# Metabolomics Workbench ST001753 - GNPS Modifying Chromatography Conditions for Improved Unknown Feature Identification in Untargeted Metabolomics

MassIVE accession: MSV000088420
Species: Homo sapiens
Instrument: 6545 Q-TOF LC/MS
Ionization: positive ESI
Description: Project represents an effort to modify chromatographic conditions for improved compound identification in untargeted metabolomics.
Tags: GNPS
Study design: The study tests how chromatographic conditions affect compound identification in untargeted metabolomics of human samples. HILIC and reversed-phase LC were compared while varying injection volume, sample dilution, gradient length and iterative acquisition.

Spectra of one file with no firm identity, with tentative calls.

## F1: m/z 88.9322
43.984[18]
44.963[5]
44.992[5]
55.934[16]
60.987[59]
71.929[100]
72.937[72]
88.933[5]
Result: Likely inorganic or metal-containing ion.

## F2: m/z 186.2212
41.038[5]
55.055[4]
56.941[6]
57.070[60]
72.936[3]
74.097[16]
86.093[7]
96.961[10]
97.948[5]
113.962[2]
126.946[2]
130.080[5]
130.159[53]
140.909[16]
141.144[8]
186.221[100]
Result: Mass differences fit C4H8 to 130.159. Ion formula probably C12H28N+. The call may need more than this one scan.

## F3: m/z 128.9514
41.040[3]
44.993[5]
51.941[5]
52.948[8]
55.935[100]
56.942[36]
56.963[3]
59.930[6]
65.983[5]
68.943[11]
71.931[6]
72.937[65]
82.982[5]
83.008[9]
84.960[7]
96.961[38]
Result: Likely inorganic or metal-containing ion.

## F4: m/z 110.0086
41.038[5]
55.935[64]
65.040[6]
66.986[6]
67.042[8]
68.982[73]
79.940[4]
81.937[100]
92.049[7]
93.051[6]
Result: Likely inorganic or metal-containing ion.

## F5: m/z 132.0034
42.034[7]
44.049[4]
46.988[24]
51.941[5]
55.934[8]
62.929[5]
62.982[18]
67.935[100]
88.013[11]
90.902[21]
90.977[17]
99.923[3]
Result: Likely inorganic or metal-containing ion.

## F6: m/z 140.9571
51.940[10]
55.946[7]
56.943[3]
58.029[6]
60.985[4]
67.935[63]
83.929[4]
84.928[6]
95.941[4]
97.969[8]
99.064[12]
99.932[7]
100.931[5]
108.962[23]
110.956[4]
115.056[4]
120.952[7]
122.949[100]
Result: Likely inorganic or metal-containing ion.

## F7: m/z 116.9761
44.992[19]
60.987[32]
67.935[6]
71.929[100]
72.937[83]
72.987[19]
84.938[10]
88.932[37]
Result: Likely inorganic or metal-containing ion.

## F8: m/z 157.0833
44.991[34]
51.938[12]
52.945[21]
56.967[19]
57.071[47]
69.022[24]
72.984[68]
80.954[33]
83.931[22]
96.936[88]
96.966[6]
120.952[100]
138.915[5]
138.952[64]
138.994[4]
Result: Likely inorganic or metal-containing ion.

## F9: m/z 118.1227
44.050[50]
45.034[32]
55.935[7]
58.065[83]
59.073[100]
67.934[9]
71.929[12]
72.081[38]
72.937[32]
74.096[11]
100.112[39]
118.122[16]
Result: Mass differences fit H2O to 100.112, C2H6O to 72.081. [M+H]+ of C6H15NO, probably N,N-Diethylethanolamine, CCN(CC)CCO. Likely class: Organonitrogen compounds.
Ranked candidates for C6H15NO [M+H]+: N,N-Diethylethanolamine, CCN(CC)CCO (0.79); other (0.21)

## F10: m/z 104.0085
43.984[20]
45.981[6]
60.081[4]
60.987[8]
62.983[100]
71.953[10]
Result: Likely inorganic or metal-containing ion.

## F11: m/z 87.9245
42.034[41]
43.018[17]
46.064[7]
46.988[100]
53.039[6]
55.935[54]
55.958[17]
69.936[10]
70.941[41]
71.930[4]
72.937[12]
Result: Likely inorganic or metal-containing ion.

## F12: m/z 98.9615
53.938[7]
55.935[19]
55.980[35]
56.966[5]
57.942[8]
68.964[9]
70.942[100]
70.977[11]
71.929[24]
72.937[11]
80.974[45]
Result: Likely inorganic or metal-containing ion.

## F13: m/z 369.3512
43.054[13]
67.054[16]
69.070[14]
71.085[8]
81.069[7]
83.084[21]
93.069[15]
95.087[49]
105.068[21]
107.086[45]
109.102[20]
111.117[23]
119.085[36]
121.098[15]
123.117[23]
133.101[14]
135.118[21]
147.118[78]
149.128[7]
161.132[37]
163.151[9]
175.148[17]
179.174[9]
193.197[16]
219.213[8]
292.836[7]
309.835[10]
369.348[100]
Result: By mass alone: 161.132 C12H17+, 123.117 C9H15+, 119.085 C9H11+.

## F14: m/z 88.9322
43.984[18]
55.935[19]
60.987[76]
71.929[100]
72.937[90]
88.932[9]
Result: Likely inorganic or metal-containing ion.

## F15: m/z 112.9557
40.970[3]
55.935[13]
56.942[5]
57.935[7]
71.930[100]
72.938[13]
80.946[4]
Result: Likely inorganic or metal-containing ion.

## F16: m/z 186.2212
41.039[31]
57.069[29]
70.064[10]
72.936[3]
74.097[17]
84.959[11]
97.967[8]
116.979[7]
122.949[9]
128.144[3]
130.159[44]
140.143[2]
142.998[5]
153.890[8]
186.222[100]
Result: Mass differences fit C4H8 to 130.159. Ion formula probably C12H28N+. The call may need more than this one scan.

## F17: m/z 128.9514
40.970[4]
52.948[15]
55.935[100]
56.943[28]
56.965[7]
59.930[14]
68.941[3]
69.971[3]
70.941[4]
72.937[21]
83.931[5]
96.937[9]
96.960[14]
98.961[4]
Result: Likely inorganic or metal-containing ion.

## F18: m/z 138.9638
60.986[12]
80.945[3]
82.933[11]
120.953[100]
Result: Likely inorganic or metal-containing ion.

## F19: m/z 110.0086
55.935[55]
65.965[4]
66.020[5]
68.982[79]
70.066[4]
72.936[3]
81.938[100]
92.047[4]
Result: Likely inorganic or metal-containing ion.
